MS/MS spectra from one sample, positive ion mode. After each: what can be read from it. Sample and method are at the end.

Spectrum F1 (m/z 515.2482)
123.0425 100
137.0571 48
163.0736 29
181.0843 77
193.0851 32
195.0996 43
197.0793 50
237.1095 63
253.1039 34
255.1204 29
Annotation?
Ion formula probably C21H35N6O9+. This spectrum alone may not be enough to confirm it. Estimated probability 0.76. tR 631 s.
Assigned peaks: 163.0736 C6H7N6+ | 193.0851 C7H9N6O+ | 255.1204 C8H19N2O7+

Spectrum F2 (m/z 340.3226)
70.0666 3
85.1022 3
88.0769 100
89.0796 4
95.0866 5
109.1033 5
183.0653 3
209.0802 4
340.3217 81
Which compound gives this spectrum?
Ion formula probably C21H42NO2+. This scan alone may not settle the call. Estimated probability 0.85. tR 553 s.
Assigned peaks: 88.0769 C4H10NO+ | 95.0866 C7H11+ | 340.3217 C21H42NO2+ precursor

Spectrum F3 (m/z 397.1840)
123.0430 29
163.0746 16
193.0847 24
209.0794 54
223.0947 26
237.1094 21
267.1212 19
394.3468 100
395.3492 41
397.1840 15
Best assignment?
No formula scored well. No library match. tR 616 s.

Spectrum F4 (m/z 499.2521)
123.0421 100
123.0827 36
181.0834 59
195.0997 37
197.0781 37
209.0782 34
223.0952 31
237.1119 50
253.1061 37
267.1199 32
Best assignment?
No formula scored well. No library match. tR 592 s.

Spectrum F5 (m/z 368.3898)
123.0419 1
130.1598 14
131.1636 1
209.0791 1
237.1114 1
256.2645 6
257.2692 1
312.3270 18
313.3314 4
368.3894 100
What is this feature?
C24H50NO+; most likely C24H49NO as [M+H]+. No structure assigned. tR 632 s.

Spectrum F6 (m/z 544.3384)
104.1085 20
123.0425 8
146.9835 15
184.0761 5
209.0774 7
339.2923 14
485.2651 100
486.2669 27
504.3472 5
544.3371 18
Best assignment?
Ion formula C26H52NNaO7P+; adduct and structure open. tR 432 s.

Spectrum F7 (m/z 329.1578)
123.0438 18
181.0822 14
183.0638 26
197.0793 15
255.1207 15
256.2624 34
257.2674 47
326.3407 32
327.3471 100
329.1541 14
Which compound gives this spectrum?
Ion formula probably C14H26NaO7+. This ion alone may not settle the call. Much of the strong signal is not assigned to this ion. tR 565 s.

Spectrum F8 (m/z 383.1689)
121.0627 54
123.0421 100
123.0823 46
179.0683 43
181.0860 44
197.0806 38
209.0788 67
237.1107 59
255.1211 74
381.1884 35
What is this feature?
No formula scored well. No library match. tR 630 s.

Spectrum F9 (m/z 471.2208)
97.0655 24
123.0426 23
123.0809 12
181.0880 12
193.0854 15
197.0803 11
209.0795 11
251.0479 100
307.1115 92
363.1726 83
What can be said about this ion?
Fragments with one fitting formula: 97.0655 C6H9O+. No formula scored well. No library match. tR 499 s.

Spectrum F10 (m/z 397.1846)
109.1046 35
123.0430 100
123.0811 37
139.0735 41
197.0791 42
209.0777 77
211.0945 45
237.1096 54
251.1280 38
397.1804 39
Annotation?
Ion formula C18H30NaO8+; adduct and structure open. This scan alone may not settle the call. tR 475 s.

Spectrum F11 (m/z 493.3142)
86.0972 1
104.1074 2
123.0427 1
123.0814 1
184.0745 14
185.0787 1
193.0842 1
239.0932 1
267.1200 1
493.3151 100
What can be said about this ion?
Fragments with one fitting formula: 104.1074 C5H14NO+, 86.0972 C5H12N+. No formula scored well. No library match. tR 432 s.

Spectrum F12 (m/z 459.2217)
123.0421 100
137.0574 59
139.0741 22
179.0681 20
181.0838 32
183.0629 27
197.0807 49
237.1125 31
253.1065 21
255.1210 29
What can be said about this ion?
Ion formula probably C20H36NaO10+. This ion alone may not settle the call. Estimated probability 0.56. tR 636 s.
Assigned peaks: 139.0741 C6H12NaO2+ | 253.1065 C11H18NaO5+

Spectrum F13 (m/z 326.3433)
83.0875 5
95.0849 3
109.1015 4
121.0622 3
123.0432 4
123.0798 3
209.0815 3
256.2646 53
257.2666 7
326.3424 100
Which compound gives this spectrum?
C21H44NO+; most likely C21H43NO as [M+H]+. No structure assigned. Likely class: Fatty Acyls. Estimated probability 0.93. tR 566 s.
Ranked candidates for C21H43NO [M+H]+: amylamine-C16:0, CCCCCCCCCCCCCCCC(=O)NCCCCC, p=9% | CCCCCCCCCCCCCCCC(=O)NCC(C)CC (in silico), p=4% | something else, p=87%
Assigned peaks: 109.1015 C8H13+ | 256.2646 C16H34NO+ (loss of C5H10) | 326.3424 C21H44NO+ precursor

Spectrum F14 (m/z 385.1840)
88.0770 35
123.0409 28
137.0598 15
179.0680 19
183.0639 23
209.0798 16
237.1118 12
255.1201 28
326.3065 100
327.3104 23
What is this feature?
Fragments with one fitting formula: 88.0770 C4H10NO+. No formula scored well. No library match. tR 535 s.

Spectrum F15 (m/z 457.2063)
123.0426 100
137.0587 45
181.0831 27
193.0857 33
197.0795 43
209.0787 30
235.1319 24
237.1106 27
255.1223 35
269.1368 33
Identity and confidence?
No formula scored well. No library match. tR 622 s.

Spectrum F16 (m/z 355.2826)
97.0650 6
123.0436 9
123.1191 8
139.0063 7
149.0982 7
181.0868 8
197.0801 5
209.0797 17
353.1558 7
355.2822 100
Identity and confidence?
No formula scored well. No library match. tR 465 s.

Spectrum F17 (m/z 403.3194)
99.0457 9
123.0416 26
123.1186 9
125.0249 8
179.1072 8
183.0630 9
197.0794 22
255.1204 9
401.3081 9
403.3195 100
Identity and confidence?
Fragments with one fitting formula: 125.0249 C6H5O3+. No formula scored well. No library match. tR 515 s.

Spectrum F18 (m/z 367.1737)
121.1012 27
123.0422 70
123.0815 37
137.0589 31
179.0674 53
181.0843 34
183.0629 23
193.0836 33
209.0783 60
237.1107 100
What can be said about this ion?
Ion formula probably C17H28NaO7+. This spectrum alone may not be enough to confirm it. Estimated probability 0.64. tR 612 s.
Assigned peaks: 121.1012 C9H13+

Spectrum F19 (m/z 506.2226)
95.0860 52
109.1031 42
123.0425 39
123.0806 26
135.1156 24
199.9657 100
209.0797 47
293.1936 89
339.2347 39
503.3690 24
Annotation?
Fragments with one fitting formula: 95.0860 C7H11+. No formula scored well. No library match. tR 616 s.

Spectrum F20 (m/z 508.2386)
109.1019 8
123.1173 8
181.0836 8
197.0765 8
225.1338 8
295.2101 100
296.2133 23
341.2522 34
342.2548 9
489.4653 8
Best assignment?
Fragments with one fitting formula: 123.1173 C9H15+, 109.1019 C8H13+. No formula scored well. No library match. tR 624 s.

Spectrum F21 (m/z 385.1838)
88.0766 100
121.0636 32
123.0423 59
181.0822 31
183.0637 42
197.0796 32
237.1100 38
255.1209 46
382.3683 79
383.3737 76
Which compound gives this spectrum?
Fragments with one fitting formula: 88.0766 C4H10NO+. No formula scored well. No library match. tR 606 s.

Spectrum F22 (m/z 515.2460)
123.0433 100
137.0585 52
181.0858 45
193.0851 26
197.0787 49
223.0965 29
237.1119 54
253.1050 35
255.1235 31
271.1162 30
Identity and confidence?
Ion formula probably C23H40NaO11+. This scan alone may not settle the call. Estimated probability 0.74. tR 561 s.
Assigned peaks: 193.0851 C9H14NaO3+ | 223.0965 C10H16NaO4+ | 271.1162 C11H20NaO6+

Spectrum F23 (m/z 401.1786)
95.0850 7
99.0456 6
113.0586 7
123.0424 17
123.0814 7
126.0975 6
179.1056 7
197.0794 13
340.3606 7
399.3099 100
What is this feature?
No formula scored well. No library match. tR 478 s.

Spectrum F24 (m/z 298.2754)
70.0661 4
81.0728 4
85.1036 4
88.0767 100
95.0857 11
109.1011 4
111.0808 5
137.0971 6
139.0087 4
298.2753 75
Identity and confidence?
Ion formula probably C18H36NO2+. This scan alone may not settle the call. Estimated probability 0.76. tR 488 s.
Ranked candidates for C18H35NO2 [M+H]+: 1-morpholin-4-yltetradecan-1-one, CCCCCCCCCCCCCC(=O)N1CCOCC1, p=10% | something else, p=90%
Assigned peaks: 70.0661 C4H8N+ | 88.0767 C4H10NO+ | 95.0857 C7H11+ | 111.0808 C7H11O+ | 137.0971 C9H13O+ | 298.2753 C18H36NO2+ precursor

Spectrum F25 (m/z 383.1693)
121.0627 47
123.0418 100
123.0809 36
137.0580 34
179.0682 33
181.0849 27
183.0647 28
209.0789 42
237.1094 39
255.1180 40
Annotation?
C17H28NaO8+; most likely C17H28O8 as [M+Na]+. No structure assigned. Estimated probability 0.84. tR 596 s.
Assigned peaks: 121.0627 C6H10NaO+ | 183.0647 C7H12NaO4+

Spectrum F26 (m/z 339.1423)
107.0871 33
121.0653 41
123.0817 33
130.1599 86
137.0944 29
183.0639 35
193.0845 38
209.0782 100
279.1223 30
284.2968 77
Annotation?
Ion formula probably C15H24NaO7+. This spectrum alone may not be enough to confirm it. tR 601 s.

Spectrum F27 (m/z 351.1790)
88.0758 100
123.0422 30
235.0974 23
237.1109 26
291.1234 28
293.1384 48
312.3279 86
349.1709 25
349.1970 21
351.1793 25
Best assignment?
Ion formula probably C17H28NaO6+. This scan alone may not settle the call. Much of the strong signal is not assigned to this ion. tR 584 s.

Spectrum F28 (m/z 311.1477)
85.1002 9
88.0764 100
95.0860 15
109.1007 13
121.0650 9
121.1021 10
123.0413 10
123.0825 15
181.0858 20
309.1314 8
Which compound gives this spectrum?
Ion formula probably C14H24NaO6+. This spectrum alone may not be enough to confirm it. Much of the strong signal is not assigned to this ion. tR 512 s.

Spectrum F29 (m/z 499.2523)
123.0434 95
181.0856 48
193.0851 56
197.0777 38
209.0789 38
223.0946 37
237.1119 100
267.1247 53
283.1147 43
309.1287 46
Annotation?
No formula scored well. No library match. tR 482 s.

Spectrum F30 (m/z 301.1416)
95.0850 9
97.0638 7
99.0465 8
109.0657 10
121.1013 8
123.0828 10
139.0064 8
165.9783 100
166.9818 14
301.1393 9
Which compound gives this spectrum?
Ion formula probably C16H22NaO4+. Much of the strong signal is not assigned to this ion. tR 442 s.

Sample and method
Source given for the study: food metagenome
Instrument: maXis
Preparation in this study: Ethanol extraction; C18 reversed-phase UHPLC; Bruker maXis Impact QTOF, positive polarity, LC-MS and LC-MS/MS.
Sample metadata: setting: Amazon food; food: Rice; material: food; extract: ethanol; method: C18 RP-UHPLC, maXis Impact, positive mode
Dataset: UrbanizationGradient Foods
